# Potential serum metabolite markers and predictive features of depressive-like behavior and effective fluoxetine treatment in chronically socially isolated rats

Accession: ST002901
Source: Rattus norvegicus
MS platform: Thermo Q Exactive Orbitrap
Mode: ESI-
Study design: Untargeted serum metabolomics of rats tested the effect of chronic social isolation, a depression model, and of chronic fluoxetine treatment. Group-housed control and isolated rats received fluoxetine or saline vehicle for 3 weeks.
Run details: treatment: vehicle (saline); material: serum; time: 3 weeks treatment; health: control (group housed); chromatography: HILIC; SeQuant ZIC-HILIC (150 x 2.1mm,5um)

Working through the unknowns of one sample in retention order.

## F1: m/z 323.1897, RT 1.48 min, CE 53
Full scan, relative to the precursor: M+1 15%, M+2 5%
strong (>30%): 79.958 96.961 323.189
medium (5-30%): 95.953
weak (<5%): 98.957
Tentatively 2-tridecoxyethyl hydrogen sulfate, CCCCCCCCCCCCCOCCOS(=O)(=O)O or a related isomer (C15H32O5S, [M-H]-). Likely class: Organic sulfuric acids and derivatives.
Ranked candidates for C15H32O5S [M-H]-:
- 2-tridecoxyethyl hydrogen sulfate, CCCCCCCCCCCCCOCCOS(=O)(=O)O (41%)
- none of these (59%)
Assigned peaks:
- 96.961 HO4S-
- 323.189 precursor

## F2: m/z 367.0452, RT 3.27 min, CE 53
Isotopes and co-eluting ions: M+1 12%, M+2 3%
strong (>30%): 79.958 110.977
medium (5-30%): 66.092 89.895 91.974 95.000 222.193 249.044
Likely inorganic or metal-containing ion.

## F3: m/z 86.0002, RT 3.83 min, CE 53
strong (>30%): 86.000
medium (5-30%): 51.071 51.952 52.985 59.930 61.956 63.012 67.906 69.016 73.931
Likely inorganic or metal-containing ion.

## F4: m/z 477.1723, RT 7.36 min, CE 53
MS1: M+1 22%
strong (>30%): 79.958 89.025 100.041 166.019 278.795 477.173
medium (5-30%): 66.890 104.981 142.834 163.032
No confident match or formula.

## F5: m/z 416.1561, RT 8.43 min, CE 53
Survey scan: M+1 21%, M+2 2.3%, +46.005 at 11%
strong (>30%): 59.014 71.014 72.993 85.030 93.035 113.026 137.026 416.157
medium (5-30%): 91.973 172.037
Not annotated.

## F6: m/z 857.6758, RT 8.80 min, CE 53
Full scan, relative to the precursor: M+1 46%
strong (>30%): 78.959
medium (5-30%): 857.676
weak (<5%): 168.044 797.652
A weak lead: SM 42:2;O2, C47H93N2O6P, [M+HCOO]-.
Assigned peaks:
- 78.959 O3P-
- 857.676 precursor

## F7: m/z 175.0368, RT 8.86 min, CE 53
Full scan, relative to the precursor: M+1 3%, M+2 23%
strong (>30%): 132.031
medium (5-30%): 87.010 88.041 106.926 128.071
Neutral losses: HNCO to 132.031.

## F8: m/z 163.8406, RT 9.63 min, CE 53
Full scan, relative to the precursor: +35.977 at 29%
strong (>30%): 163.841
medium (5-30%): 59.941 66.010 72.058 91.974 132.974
Likely inorganic or metal-containing ion.

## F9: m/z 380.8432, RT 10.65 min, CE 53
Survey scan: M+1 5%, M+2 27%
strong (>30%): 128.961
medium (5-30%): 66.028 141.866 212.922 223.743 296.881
Likely inorganic or metal-containing ion.

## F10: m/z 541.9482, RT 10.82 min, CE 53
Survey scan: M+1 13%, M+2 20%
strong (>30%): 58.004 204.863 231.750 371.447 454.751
Likely inorganic or metal-containing ion.

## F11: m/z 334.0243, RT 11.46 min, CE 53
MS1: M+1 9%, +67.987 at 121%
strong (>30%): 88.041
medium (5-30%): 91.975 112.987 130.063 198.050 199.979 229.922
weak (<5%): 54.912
No confident match or formula.

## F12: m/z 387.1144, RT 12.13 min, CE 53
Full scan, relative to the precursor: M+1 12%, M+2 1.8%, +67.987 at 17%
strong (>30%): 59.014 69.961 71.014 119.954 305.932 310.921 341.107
Composition C13H23O13-; not identified further.

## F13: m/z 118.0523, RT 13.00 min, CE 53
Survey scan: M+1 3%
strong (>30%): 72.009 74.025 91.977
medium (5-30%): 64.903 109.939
No confident match or formula.

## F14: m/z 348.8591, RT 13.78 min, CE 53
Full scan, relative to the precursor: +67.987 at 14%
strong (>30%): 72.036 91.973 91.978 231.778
Likely inorganic or metal-containing ion.

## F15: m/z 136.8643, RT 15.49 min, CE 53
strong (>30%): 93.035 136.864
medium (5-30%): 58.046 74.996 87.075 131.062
Unassigned.

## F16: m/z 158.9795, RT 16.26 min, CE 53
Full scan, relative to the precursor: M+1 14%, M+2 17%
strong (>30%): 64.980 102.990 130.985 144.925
Likely inorganic or metal-containing ion.

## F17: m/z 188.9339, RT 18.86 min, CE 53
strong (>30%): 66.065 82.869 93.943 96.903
Likely inorganic or metal-containing ion. The spectrum may be mixed.

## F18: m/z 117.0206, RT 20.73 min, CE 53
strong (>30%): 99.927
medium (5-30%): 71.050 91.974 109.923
Likely inorganic or metal-containing ion. The spectrum may be mixed.

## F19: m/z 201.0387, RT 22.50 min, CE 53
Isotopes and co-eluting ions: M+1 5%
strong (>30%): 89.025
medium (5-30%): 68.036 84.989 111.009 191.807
Unknown.

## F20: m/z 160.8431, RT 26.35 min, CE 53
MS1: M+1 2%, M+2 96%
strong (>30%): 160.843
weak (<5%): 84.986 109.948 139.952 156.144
Likely inorganic or metal-containing ion.

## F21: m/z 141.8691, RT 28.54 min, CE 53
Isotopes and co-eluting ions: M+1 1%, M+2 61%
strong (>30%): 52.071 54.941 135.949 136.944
Likely inorganic or metal-containing ion.
